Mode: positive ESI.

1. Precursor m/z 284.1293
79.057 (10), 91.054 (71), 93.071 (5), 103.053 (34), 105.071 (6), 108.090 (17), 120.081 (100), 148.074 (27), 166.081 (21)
Likely O=C(Cc1ccccc1)NC(Cc1ccccc1)C(=O)O (C17H17NO3, [M+H]+). Class: Carboxylic acids and derivatives. (p = 0.88). It comes off at 19.6 min.
Peak assignments: 91.054 C7H7+ benzyl/tropylium | 93.071 C7H9+ (*Cc1ccccc1) | 105.071 C8H9+ | 120.081 C8H10N+ phenylalanine immonium
Candidates for C17H17NO3 [M+H]+, with the chance of each: O=C(Cc1ccccc1)NC(Cc1ccccc1)C(=O)O: 0.88 | none of these: 0.12

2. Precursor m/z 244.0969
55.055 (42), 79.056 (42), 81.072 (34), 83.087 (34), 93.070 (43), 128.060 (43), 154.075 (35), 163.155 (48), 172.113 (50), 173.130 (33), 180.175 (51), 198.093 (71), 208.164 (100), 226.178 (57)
Tentative composition C14H14NO3+. This spectrum alone may not be enough to confirm it. Some main peaks are unassigned, so the spectrum may be mixed. It comes off at 19.6 min.

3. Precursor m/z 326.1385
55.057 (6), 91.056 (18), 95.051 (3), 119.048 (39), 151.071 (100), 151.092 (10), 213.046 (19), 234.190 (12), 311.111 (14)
Tentative composition C19H20NO4+. Some main peaks are unassigned, so the spectrum may be mixed. It comes off at 19.7 min.

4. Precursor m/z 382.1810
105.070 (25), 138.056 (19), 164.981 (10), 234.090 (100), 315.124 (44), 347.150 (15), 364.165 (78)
Small ions: 138.056 C7H8NO2+, 105.070 C8H9+. It comes off at 19.8 min.

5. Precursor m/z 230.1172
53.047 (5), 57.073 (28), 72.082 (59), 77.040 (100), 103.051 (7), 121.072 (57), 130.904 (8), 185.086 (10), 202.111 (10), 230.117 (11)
Ion formula C14H16NO2+; adduct and structure open. This ion alone may not settle the call. Some main peaks are unassigned, so the spectrum may be mixed. It comes off at 19.8 min.

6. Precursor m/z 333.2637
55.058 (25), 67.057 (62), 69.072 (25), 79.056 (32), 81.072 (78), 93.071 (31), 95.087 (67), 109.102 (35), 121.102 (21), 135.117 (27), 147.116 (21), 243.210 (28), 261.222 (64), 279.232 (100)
Tentative composition C18H37O5+. This ion alone may not settle the call. (p = 0.83). It comes off at 19.8 min.
Peak assignments: 93.071 C7H9+ | 109.102 C8H13+ | 121.102 C9H13+ | 135.117 C10H15+ | 147.116 C11H15+ | 243.210 C18H27+ (loss of H10O5) | 261.222 C18H29O+ (loss of H8O4) | 279.232 C18H31O2+ (loss of 3 H2O)

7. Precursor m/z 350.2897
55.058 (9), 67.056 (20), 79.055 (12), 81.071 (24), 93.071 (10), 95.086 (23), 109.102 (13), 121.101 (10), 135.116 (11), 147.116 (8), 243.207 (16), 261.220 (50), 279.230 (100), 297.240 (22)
C18H40NO5+; most likely C18H36O5 as [M+NH4]+. No structure assigned. Class: Fatty Acyls. (p = 0.95). It comes off at 19.8 min.
Peak assignments: 79.055 C6H7+ | 81.071 C6H9+ | 95.086 C7H11+ | 109.102 C8H13+ | 121.101 C9H13+ | 135.116 C10H15+ | 147.116 C11H15+ | 261.220 C18H29O+ (loss of H11NO4) | 297.240 C18H33O3+ (loss of 2 H2O + NH3)
Candidates for C18H36O5 [M+NH4]+, with the chance of each: Isophloionolic acid, O=C(O)CCCCCCCC(O)C(O)CCCCCCCCO: 0.19 | none of these: 0.81

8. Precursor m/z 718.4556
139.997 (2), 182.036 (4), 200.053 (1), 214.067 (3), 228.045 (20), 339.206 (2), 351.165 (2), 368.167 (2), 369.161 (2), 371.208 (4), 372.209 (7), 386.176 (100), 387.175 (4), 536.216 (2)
Ranked ion formulas (unconfirmed): C37H70NO8P2+ 0.11. It comes off at 19.8 min.

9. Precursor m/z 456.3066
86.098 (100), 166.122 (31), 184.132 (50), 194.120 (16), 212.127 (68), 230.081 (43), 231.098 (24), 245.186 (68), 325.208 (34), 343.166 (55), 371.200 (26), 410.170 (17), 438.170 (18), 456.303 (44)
Tentative composition C23H42N3O6+. It comes off at 19.9 min.

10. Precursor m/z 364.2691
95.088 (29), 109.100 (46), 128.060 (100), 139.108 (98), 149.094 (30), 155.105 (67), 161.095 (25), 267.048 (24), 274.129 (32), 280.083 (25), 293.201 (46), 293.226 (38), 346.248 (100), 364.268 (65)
Tentative composition C18H38NO6+. This scan alone may not settle the call. It comes off at 19.9 min.

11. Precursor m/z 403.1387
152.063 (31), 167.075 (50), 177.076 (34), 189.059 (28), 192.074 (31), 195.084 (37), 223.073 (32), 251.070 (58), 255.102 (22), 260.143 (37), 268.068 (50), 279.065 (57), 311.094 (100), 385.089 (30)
Ranked ion formulas (unconfirmed): C20H21F2N4OS+ 0.90. Top candidate: [M+H]+ of C20H20F2N4OS. Under C20H21F2N4OS+: fragments: 311.094 C16H15N4OS+, 268.068 C15H8F2N3+, 251.070 C14H13F2S+, 223.073 C8H13F2N2OS+, 195.084 C11H15OS+, 167.075 C4H9F2N4O+. It comes off at 19.9 min.

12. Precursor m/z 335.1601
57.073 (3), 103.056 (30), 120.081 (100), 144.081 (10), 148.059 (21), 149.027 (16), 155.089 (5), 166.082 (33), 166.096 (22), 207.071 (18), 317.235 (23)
Small ions: 144.081 C10H10N+, 120.081 C8H10N+. It comes off at 19.9 min.

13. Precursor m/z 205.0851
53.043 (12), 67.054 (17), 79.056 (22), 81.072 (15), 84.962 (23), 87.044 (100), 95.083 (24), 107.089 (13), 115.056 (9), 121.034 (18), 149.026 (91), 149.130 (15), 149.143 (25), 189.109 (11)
Small ions: 87.044 C4H7O2+, 67.054 C5H7+. It comes off at 20.0 min.

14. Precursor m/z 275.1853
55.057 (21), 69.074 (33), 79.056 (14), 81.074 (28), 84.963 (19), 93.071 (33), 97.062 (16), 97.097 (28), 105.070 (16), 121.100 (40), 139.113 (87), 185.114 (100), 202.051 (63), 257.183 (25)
Tentative composition C14H27O5+. Some main peaks are unassigned, so the spectrum may be mixed. It comes off at 20.0 min.

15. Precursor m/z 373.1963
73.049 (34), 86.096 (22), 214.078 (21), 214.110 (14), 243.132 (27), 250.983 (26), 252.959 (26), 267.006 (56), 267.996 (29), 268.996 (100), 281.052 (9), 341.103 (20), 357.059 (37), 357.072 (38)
Small ions: 86.096 C5H12N+. It comes off at 20.0 min.

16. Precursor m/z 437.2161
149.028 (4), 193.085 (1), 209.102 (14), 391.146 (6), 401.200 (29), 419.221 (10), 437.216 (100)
Tentative composition C22H30N4NaO4+. This ion alone may not settle the call. It comes off at 20.0 min.

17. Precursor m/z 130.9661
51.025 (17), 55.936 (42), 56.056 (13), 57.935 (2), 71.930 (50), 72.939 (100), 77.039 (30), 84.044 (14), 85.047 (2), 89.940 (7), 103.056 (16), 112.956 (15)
Likely inorganic or metal-containing ion. (p = 0.80). It comes off at 20.0 min.

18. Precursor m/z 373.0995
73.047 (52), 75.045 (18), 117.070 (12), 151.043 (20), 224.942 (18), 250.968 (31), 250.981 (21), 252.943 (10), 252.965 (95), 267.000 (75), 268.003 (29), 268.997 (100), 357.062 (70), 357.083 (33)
Small ions: 117.070 C9H9+, 75.045 C3H7O2+. It comes off at 20.0 min.

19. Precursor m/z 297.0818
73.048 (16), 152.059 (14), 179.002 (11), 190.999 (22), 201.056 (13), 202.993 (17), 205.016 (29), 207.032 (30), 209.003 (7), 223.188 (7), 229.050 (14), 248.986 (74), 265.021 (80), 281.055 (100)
Likely siloxane background ion. (p = 0.95). It comes off at 20.0 min.

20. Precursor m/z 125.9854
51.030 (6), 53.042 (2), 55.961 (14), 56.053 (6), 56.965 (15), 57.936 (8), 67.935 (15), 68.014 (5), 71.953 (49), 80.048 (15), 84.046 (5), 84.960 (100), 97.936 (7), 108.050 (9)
Likely inorganic or metal-containing ion. (p = 0.80). It comes off at 20.1 min.

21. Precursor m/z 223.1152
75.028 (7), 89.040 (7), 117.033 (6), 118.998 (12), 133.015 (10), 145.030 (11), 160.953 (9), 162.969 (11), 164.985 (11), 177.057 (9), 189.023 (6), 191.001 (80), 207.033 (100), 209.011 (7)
Likely siloxane background ion. (p = 0.95). It comes off at 20.2 min.

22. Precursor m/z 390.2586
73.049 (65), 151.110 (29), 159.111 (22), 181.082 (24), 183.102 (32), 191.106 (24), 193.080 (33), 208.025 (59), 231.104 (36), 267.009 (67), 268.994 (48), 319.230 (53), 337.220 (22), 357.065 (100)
Unknown. It comes off at 20.2 min.

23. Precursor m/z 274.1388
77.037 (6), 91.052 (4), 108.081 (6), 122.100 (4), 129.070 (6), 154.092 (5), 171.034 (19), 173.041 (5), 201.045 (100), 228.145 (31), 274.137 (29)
Small ions: 129.070 C10H9+, 108.081 C7H10N+. It comes off at 20.2 min.

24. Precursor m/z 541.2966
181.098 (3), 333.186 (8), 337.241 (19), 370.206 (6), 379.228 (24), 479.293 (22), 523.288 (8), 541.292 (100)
Losses from the precursor: H2O to 523.288. Ranked ion formulas (unconfirmed): C27H45N2O7S+ 0.09. It comes off at 20.3 min.

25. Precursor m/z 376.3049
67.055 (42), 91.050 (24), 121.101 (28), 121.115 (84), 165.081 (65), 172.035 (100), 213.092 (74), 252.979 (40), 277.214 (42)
Small ions: 121.101 C9H13+, 67.055 C5H7+. It comes off at 20.3 min.

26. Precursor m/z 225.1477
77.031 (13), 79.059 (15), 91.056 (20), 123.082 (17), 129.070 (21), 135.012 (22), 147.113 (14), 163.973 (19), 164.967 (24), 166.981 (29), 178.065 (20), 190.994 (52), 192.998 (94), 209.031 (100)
Tentative composition C13H21O3+. This spectrum alone may not be enough to confirm it. Some main peaks are unassigned, so the spectrum may be mixed. It comes off at 20.3 min.

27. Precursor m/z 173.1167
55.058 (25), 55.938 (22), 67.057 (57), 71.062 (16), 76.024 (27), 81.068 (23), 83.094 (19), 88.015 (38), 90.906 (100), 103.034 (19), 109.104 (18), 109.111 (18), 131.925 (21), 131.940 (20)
Tentative composition C9H17O3+. This spectrum alone may not be enough to confirm it. Some main peaks are unassigned, so the spectrum may be mixed. It comes off at 20.4 min.

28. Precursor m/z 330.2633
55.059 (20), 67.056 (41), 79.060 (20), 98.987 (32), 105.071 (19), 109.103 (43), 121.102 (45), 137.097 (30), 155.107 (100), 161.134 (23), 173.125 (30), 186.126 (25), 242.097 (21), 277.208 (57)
Ion formula C18H36NO4+; adduct and structure open. Some main peaks are unassigned, so the spectrum may be mixed. It comes off at 20.4 min.

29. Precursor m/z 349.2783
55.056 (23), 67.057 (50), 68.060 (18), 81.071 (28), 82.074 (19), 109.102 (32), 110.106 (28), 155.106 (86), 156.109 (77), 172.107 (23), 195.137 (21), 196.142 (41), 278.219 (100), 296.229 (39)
Small ions: 109.102 C8H13+, 81.071 C6H9+. It comes off at 20.4 min.

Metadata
Source given for the study: vinegar
Instrument: Agilent 5977B,  TripleTOF5600
Run details: material: commercial vinegar
Project: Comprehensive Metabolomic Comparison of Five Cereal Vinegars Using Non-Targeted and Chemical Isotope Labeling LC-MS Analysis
